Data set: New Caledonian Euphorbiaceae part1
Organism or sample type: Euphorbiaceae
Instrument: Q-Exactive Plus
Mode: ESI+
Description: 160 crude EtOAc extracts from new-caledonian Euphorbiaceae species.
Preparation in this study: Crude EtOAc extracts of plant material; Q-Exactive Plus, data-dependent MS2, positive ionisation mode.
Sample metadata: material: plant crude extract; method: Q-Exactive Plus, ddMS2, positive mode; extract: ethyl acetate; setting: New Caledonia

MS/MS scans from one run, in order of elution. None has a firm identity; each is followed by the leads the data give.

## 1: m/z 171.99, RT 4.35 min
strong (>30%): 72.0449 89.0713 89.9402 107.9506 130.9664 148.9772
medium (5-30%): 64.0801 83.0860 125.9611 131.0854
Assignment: Likely inorganic or metal-containing ion. Confidence 0.80.

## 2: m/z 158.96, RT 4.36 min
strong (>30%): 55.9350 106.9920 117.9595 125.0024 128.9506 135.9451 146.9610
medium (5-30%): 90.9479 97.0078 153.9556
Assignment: Likely inorganic or metal-containing ion. Confidence 0.80.

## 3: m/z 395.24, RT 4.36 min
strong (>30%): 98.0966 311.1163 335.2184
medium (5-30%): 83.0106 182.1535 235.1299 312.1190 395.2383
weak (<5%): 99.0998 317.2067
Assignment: Fragments with one fitting formula: 98.0966 C6H12N+. No formula scored well. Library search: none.

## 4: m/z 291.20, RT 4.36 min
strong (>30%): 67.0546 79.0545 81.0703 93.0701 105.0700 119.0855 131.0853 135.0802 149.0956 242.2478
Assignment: Fragments with one fitting formula: 81.0703 C6H9+, 79.0545 C6H7+, 67.0546 C5H7+. No formula scored well. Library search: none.

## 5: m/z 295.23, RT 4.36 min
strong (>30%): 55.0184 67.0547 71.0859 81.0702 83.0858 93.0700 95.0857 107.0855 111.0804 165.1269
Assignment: Fragments with one fitting formula: 95.0857 C7H11+, 93.0700 C7H9+, 83.0858 C6H11+, 81.0702 C6H9+, 71.0859 C5H11+, 67.0547 C5H7+, 55.0184 C3H3O+. No formula scored well. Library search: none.

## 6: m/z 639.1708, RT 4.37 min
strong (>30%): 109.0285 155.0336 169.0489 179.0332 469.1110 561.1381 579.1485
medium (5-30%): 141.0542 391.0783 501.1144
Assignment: No formula scored well. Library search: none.

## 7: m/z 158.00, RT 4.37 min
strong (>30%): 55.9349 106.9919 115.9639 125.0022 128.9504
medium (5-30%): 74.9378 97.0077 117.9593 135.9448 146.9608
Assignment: Likely inorganic or metal-containing ion. Confidence 0.80.

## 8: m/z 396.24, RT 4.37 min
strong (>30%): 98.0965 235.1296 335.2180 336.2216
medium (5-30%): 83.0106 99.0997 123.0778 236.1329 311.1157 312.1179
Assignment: Fragments with one fitting formula: 98.0965 C6H12N+. No formula scored well. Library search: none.

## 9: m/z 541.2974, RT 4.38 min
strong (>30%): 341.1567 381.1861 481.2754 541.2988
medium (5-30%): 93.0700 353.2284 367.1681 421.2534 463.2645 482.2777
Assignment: Fragments with one fitting formula: 93.0700 C7H9+. No formula scored well. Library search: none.

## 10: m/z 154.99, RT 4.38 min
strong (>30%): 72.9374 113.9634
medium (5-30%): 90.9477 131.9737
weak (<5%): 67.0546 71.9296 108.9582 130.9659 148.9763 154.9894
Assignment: Likely inorganic or metal-containing ion. Confidence 0.80.

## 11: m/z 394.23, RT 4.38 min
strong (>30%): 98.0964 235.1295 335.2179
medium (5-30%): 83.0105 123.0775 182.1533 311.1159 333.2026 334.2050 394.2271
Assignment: Fragments with one fitting formula: 98.0964 C6H12N+. No formula scored well. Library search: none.

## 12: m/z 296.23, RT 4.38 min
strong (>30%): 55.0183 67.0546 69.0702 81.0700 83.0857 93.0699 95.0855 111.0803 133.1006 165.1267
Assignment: The ion is C18H31O3+. The selected precursor is its M+1 isotope peak. Confidence 0.95.

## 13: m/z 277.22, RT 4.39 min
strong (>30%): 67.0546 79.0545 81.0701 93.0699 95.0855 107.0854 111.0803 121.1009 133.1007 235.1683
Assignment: Fragments with one fitting formula: 67.0546 C5H7+. No formula scored well. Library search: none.

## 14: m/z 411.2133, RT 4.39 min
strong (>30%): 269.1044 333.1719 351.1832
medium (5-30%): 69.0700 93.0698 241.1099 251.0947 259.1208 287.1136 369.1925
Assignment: Fragments with one fitting formula: 93.0698 C7H9+, 69.0700 C5H9+. No formula scored well. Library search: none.

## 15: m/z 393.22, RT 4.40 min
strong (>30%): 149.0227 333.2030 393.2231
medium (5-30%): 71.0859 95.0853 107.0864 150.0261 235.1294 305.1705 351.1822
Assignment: Fragments with one fitting formula: 107.0864 C8H11+, 95.0853 C7H11+, 71.0859 C5H11+. No formula scored well. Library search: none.

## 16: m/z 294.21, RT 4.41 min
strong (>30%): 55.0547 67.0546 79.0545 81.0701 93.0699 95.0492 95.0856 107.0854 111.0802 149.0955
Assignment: Fragments with one fitting formula: 93.0699 C7H9+, 81.0701 C6H9+, 79.0545 C6H7+, 67.0546 C5H7+, 55.0547 C4H7+. No formula scored well. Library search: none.

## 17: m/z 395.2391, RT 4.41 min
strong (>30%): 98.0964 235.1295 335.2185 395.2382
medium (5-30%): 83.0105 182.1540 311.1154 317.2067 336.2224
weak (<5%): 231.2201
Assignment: Fragments with one fitting formula: 98.0964 C6H12N+. No formula scored well. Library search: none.

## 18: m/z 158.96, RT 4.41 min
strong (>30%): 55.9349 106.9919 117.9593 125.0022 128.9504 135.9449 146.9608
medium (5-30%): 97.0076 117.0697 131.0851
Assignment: Likely inorganic or metal-containing ion. Confidence 0.80.

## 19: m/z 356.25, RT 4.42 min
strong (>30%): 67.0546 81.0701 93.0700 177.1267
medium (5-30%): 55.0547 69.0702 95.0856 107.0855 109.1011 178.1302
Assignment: Fragments with one fitting formula: 109.1011 C8H13+, 107.0855 C8H11+, 95.0856 C7H11+, 93.0700 C7H9+, 81.0701 C6H9+, 69.0702 C5H9+, 67.0546 C5H7+, 55.0547 C4H7+. No formula scored well. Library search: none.

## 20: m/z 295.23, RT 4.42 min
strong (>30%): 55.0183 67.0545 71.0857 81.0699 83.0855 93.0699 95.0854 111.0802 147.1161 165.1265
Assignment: Fragments with one fitting formula: 95.0854 C7H11+, 93.0699 C7H9+, 83.0855 C6H11+, 81.0699 C6H9+, 71.0857 C5H11+, 67.0545 C5H7+, 55.0183 C3H3O+. No formula scored well. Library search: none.

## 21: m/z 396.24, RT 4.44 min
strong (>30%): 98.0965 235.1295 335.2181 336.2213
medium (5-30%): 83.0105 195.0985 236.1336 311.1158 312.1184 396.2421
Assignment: Fragments with one fitting formula: 98.0965 C6H12N+. No formula scored well. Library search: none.

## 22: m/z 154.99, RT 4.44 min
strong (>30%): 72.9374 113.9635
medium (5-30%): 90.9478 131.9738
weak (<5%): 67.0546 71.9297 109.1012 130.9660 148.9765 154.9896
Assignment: Likely inorganic or metal-containing ion. Confidence 0.80.

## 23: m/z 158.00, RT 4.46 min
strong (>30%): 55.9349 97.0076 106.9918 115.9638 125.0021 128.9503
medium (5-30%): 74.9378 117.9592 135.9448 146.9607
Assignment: Likely inorganic or metal-containing ion. Confidence 0.80.

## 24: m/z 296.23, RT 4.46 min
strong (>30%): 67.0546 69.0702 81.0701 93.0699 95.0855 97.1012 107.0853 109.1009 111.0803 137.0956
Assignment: The ion is C18H31O3+. The selected precursor is its M+1 isotope peak. Confidence 0.94.

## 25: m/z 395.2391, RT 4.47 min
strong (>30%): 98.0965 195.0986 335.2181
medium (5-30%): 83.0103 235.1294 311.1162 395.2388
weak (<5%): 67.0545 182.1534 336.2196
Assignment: Fragments with one fitting formula: 98.0965 C6H12N+. No formula scored well. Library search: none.

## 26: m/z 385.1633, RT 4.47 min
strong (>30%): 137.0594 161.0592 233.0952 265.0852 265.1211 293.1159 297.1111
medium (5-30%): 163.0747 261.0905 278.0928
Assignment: No formula scored well. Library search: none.

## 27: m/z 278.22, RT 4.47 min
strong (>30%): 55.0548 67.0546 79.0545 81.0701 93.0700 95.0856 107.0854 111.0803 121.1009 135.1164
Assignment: Best ion formula, uncertain: C18H29O2+. The selected precursor is its M+1 isotope peak. Confidence 0.74.

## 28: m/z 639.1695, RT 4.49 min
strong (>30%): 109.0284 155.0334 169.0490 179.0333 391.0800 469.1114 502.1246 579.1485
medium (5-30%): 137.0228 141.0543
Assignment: No formula scored well. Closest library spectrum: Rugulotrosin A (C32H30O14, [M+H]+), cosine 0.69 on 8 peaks; too weak to name it.

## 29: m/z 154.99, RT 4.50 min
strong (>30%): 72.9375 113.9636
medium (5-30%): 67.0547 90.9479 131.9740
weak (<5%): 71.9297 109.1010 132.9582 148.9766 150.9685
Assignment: Likely inorganic or metal-containing ion. Confidence 0.80.

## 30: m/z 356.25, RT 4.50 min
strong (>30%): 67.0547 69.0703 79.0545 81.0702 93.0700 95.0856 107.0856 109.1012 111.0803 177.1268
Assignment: Fragments with one fitting formula: 109.1012 C8H13+, 107.0856 C8H11+, 95.0856 C7H11+, 93.0700 C7H9+, 81.0702 C6H9+, 79.0545 C6H7+, 69.0703 C5H9+, 67.0547 C5H7+. No formula scored well. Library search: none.
